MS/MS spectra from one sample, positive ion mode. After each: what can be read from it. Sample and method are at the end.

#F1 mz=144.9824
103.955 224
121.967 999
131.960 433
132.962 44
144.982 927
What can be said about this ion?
Reads as inorganic or metal-containing ion. Estimated probability 0.80. Retention 586 s.

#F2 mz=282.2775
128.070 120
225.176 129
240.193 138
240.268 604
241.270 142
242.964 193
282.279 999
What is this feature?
The ion is C18H36NO+. This scan alone may not settle the call. Retention 594 s.

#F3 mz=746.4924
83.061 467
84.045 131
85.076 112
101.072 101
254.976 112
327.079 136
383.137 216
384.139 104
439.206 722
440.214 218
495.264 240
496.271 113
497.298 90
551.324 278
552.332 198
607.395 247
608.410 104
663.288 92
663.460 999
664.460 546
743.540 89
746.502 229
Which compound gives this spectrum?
Fragments with one fitting formula: 101.072 C4H9N2O+, 85.076 C4H9N2+, 83.061 C4H7N2+. Retention 593 s.

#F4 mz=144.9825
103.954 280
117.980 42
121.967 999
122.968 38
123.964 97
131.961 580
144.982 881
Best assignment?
Reads as inorganic or metal-containing ion. Estimated probability 0.80. Retention 580 s.

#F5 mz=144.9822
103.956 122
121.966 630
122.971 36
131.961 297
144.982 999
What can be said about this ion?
Tentative composition C2H7ClO3P+. This scan alone may not settle the call. Some main peaks are unassigned, so the spectrum may be mixed. Retention 598 s.

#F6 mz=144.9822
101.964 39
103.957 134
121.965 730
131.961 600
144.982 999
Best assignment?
Reads as inorganic or metal-containing ion. Estimated probability 0.80. Retention 583 s.

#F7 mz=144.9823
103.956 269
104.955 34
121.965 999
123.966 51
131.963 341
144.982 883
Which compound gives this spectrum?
Reads as iron adduct ion (FeC3H7NO2+). This scan alone may not settle the call. Estimated probability 0.84. Retention 581 s.

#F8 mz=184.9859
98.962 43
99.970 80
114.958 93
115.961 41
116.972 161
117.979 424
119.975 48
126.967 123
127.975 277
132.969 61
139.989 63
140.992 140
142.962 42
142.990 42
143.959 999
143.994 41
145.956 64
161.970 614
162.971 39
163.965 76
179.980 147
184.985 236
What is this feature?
Reads as inorganic or metal-containing ion. Estimated probability 0.80. Retention 599 s.

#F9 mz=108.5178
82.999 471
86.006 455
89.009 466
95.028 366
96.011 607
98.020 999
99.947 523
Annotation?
Reads as inorganic or metal-containing ion. This scan alone may not settle the call. Estimated probability 0.76. Retention 599 s.

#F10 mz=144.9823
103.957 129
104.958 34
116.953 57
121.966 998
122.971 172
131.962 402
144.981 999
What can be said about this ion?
Reads as iron adduct ion (FeC3H7NO2+). This scan alone may not settle the call. Estimated probability 0.91. Retention 587 s.

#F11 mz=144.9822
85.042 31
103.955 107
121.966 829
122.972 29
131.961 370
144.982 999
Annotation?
Reads as inorganic or metal-containing ion. Estimated probability 0.80. Retention 585 s.

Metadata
Sample origin: Homo sapiens
MS platform: maXis
Dentition stage: Mixed
Material: saliva
Clinical group: healthy, caries free
Extract: methanol-water (4:1)
Method: C18 reverse phase, ESI positive, maXis
Data set: Children Saliva
Accession: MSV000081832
